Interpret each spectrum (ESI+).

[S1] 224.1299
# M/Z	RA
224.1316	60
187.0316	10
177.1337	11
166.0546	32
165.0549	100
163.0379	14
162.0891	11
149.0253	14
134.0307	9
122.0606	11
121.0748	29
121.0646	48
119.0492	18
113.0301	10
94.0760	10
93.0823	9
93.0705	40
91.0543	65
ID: Mass differences fit C3H9N to 165.0549. Tentative formulas, best first: C12H18NO3+ (53% of fragment height). Top candidate: [M+H]+ of C12H17NO3. Assuming C12H18NO3+: fragments: 165.0549 C9H9O3+, 122.0606 C7H8NO+, 121.0646 C8H9O+, 119.0492 C8H7O+, 93.0705 C7H9+, 91.0543 C7H7+. RT = 2.6 min

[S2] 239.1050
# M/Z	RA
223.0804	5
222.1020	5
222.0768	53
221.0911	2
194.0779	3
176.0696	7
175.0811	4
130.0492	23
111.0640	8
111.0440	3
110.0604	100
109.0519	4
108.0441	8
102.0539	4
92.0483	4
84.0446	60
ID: The ion is C11H15N2O4+. This scan alone may not settle the call. Estimated probability 0.98. RT = 2.7 min.
Peak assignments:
  84.0446 = C4H6NO+
  108.0441 = C6H6NO+
  110.0604 = C6H8NO+
  130.0492 = C5H8NO3+
  176.0696 = C10H10NO2+ (CH5NO2 lost)
  222.0768 = C11H12NO4+ (NH3 lost)

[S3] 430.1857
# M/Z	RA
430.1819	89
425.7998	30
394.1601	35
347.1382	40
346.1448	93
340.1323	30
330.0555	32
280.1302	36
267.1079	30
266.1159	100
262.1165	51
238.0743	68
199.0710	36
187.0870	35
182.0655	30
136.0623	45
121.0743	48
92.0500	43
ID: Mass differences fit 2 H2O to 394.1601. RT = 2.8 min

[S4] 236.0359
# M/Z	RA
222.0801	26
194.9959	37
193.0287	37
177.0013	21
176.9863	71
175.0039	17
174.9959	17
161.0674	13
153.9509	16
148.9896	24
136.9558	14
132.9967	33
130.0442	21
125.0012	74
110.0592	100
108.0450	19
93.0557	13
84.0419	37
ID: Mass differences fit HNCO to 193.0287. Tentative formulas, best first: C6H10N3O5S+ (71% of fragment height). RT = 2.8 min

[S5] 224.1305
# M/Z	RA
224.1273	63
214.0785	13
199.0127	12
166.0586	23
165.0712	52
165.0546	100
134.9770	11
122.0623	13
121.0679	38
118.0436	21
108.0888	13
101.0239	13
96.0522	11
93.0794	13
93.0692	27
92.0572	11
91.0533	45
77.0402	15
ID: Ion formula probably C12H18NO3+. RT = 2.9 min

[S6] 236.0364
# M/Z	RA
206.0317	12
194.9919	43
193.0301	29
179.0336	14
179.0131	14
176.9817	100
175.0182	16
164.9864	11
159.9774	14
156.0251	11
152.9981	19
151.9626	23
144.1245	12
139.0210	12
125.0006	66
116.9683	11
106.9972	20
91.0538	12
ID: Mass differences fit HNCO to 193.0301. RT = 2.9 min

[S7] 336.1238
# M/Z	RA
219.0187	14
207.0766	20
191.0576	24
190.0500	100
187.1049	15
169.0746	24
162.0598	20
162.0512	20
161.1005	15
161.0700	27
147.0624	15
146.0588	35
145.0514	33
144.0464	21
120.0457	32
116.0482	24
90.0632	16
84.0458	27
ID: Mass differences fit C5H7NO3 to 207.0766. Small ions: 84.0458 C4H6NO+. RT = 3.0 min

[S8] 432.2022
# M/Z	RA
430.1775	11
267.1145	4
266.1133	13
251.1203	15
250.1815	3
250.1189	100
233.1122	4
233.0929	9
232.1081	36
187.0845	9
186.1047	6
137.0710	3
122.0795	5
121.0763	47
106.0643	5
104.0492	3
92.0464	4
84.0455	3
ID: Tentative formulas, best first: C18H30N3O9+ (97% of fragment height). RT = 3.1 min

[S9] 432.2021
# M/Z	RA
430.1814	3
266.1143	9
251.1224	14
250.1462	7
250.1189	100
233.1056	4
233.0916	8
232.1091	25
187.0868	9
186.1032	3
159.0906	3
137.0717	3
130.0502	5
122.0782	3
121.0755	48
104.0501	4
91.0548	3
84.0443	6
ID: Tentative formulas, best first: C18H30N3O9+ (95% of fragment height). RT = 3.2 min

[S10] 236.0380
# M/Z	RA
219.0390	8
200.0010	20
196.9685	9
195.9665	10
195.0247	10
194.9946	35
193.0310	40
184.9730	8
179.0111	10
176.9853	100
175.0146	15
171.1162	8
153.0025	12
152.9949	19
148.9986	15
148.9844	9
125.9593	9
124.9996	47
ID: Mass differences fit HNCO to 193.0310. RT = 3.4 min

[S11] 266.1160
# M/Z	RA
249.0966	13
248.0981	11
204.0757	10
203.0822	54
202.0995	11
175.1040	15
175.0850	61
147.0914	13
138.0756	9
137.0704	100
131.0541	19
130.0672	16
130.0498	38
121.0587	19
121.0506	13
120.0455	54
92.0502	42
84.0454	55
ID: Ion formula probably C12H16N3O4+. Class: Carboxylic acids and derivatives. Estimated probability 0.60. RT = 3.5 min.
Peak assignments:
  84.0454 = C4H6NO+
  92.0502 = C6H6N+
  120.0455 = C7H6NO+
  130.0498 = C5H8NO3+
  137.0704 = C7H9N2O+
  147.0914 = C9H11N2+
  175.0850 = C10H11N2O+ (C2H5NO3 lost)
  202.0995 = C11H12N3O+ (CH2O2 + H2O lost)
  203.0822 = C11H11N2O2+ (CH5NO2 lost)
  204.0757 = C10H10N3O2+ (C2H6O2 lost)
Possible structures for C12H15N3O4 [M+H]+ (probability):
  Agaritinal, NC(CCC(=O)NNc1ccc(C=O)cc1)C(=O)O, p=0.11
  NC(=O)c1ccc(NC(=O)CCC(N)C(=O)O)cc1 (in silico), p=0.05
  other, p=0.84

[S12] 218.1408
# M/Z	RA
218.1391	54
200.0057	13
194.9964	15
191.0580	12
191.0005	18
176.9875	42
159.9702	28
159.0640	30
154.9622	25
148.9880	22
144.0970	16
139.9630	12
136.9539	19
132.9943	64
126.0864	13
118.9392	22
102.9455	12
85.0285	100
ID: Ion formula probably C10H20NO4+. Much of the strong signal is not assigned to this ion. RT = 3.5 min

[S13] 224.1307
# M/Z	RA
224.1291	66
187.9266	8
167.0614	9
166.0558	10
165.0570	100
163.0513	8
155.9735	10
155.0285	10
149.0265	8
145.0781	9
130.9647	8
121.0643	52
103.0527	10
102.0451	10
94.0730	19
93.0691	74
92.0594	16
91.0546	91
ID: Ion formula probably C12H18NO3+. This scan alone may not settle the call. Estimated probability 0.86. RT = 3.6 min.
Peak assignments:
  91.0546 = C7H7+
  93.0691 = C7H9+
  103.0527 = C8H7+
  121.0643 = C8H9O+
  224.1291 = C12H18NO3+ (precursor)

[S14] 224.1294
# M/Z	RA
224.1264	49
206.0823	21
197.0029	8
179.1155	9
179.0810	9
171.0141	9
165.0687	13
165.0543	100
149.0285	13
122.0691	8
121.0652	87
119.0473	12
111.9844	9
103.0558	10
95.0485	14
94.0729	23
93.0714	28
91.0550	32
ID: Ion formula probably C12H18NO3+. Estimated probability 0.88. RT = 3.6 min.
Peak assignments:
  91.0550 = C7H7+
  93.0714 = C7H9+
  95.0485 = C6H7O+
  103.0558 = C8H7+
  121.0652 = C8H9O+
  165.0543 = C9H9O3+ (C3H9N lost)
  224.1264 = C12H18NO3+ (precursor)

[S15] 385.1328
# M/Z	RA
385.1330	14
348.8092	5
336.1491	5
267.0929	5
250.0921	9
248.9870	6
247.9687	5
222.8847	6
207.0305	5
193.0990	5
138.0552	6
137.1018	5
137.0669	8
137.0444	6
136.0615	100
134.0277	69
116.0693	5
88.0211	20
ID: Likely S-adenosylhomocysteine, Nc1ncnc2c1ncn2C1OC(CSCCC(N)C(=O)O)C(O)C1O (C14H20N6O5S, [M+H]+). Estimated probability 0.78. RT = 3.8 min.
Peak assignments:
  88.0211 = C3H6NS+
  134.0277 = C4H8NO2S+ from *SCCC(N)C(=O)O
  138.0552 = C7H8NO2+
  267.0929 = C11H15N4O2S+
  385.1330 = C14H21N6O5S+ (precursor)
Possible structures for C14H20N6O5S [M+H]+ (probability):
  S-adenosylhomocysteine, Nc1ncnc2c1ncn2C1OC(CSCCC(N)C(=O)O)C(O)C1O, p=0.78
  Nc1ncnc2c1ncn2C1OC(C(O)SCCC(N)C(=O)O)CC1O, p=0.04
  Nc1ncnc2c1N=NC2C1OC(CSCCC(N)C(=O)O)C(O)C1O, p=0.04
  other, p=0.14

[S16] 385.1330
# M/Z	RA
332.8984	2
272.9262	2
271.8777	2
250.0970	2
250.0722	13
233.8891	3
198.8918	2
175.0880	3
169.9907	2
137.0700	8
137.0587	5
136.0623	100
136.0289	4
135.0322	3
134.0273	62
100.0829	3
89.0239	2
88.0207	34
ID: Likely S-adenosylhomocysteine, Nc1ncnc2c1ncn2C1OC(CSCCC(N)C(=O)O)C(O)C1O (C14H20N6O5S, [M+H]+). Estimated probability 0.88. RT = 3.8 min.
Peak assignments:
  88.0207 = C3H6NS+
  134.0273 = C4H8NO2S+ from *SCCC(N)C(=O)O
  137.0700 = C7H9N2O+
Possible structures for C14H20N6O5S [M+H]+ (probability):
  S-adenosylhomocysteine, Nc1ncnc2c1ncn2C1OC(CSCCC(N)C(=O)O)C(O)C1O, p=0.88
  other, p=0.12

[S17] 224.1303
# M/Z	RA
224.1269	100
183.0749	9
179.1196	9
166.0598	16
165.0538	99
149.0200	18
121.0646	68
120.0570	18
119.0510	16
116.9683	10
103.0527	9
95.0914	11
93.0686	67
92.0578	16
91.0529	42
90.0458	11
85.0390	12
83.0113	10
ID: Ion formula probably C12H18NO3+. Estimated probability 0.88. RT = 3.9 min.
Peak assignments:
  83.0113 = C4H3O2+
  91.0529 = C7H7+
  93.0686 = C7H9+
  103.0527 = C8H7+
  119.0510 = C8H7O+
  121.0646 = C8H9O+
  165.0538 = C9H9O3+ (C3H9N lost)
  224.1269 = C12H18NO3+ (precursor)

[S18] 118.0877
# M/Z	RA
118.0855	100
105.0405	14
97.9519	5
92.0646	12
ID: Ion formula probably C5H12NO2+. RT = 3.9 min

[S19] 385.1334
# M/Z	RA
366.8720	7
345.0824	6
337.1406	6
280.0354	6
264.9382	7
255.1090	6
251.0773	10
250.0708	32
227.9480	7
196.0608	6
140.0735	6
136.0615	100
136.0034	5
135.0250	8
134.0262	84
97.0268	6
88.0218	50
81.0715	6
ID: Likely S-adenosylhomocysteine, Nc1ncnc2c1ncn2C1OC(CSCCC(N)C(=O)O)C(O)C1O (C14H20N6O5S, [M+H]+). Estimated probability 0.77. RT = 3.9 min.
Peak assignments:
  81.0715 = C6H9+
  88.0218 = C3H6NS+
  134.0262 = C4H8NO2S+ from *SCCC(N)C(=O)O
  135.0250 = C8H7S+
  251.0773 = C10H11N4O4+
  255.1090 = C10H15N4O4+
Possible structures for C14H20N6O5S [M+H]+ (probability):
  S-adenosylhomocysteine, Nc1ncnc2c1ncn2C1OC(CSCCC(N)C(=O)O)C(O)C1O, p=0.77
  Nc1ccnc2c1nnn2C1OC(CSCCC(N)C(=O)O)C(O)C1O, p=0.08
  other, p=0.15

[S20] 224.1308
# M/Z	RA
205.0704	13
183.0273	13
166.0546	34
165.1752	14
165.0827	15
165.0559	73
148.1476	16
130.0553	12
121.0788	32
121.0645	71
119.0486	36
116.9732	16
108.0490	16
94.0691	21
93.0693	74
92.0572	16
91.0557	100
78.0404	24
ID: Mass differences fit C3H9N to 165.0559. Tentative formulas, best first: C12H18NO3+ (40% of fragment height). Top candidate: [M+H]+ of C12H17NO3. Assuming C12H18NO3+: assigned ions: 165.0559 C9H9O3+, 121.0645 C8H9O+, 119.0486 C8H7O+, 93.0693 C7H9+, 91.0557 C7H7+. RT = 4.1 min

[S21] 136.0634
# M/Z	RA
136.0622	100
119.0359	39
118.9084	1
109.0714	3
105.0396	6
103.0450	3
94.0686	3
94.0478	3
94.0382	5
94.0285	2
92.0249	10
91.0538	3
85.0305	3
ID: The ion is C5H6N5+. This scan alone may not settle the call. Estimated probability 0.96. RT = 4.4 min.
Peak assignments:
  92.0249 = C4H2N3+ (CH4N2 lost)
  94.0382 = C4H4N3+ (CH2N2 lost)
  119.0359 = C5H3N4+ (NH3 lost)
  136.0622 = C5H6N5+ (precursor)

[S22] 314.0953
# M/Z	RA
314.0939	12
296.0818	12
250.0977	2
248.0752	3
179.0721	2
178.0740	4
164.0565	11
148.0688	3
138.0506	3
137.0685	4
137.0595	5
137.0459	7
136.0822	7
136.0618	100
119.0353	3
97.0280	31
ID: Tentatively 5'-Deoxy-5'-(methylsulfinyl)adenosine, C[S+]([O-])CC1OC(n2cnc3c(N)ncnc32)C(O)C1O (C11H15N5O4S, [M+H]+). Class: 5'-deoxyribonucleosides. Estimated probability 0.70. RT = 4.4 min.
Peak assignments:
  97.0280 = C5H5O2+
  137.0459 = C5H5N4O+
  137.0595 = C8H9O2+
  164.0565 = C6H6N5O+
  296.0818 = C11H14N5O3S+ (H2O lost)
  314.0939 = C11H16N5O4S+ (precursor)
Possible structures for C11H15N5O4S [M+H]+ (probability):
  5'-Deoxy-5'-(methylsulfinyl)adenosine, C[S+]([O-])CC1OC(n2cnc3c(N)ncnc32)C(O)C1O, p=0.70
  other, p=0.30

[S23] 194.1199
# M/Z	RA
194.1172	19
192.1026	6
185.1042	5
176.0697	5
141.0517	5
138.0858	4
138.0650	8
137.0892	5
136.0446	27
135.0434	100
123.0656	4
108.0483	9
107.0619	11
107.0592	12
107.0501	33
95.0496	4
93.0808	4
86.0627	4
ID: Ion formula probably C11H16NO2+. This scan alone may not settle the call. Estimated probability 0.89. RT = 4.5 min.
Peak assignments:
  107.0501 = C7H7O+ (C4H9NO lost)
  135.0434 = C8H7O2+ (C3H9N lost)
  194.1172 = C11H16NO2+ (precursor)

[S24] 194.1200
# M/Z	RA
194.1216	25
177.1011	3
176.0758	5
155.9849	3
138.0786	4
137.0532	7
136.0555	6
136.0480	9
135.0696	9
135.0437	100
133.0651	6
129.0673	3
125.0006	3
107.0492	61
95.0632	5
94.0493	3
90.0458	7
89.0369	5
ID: Ion formula probably C11H16NO2+. This scan alone may not settle the call. Estimated probability 0.88. RT = 4.7 min.
Peak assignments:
  89.0369 = C7H5+
  107.0492 = C7H7O+ (C4H9NO lost)
  133.0651 = C9H9O+ (C2H7NO lost)
  135.0437 = C8H7O2+ (C3H9N lost)

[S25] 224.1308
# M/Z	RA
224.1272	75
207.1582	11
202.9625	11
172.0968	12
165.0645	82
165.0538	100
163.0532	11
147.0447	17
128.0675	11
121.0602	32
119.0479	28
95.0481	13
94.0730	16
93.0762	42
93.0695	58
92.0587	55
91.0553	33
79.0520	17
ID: Ion formula probably C12H18NO3+. RT = 4.8 min
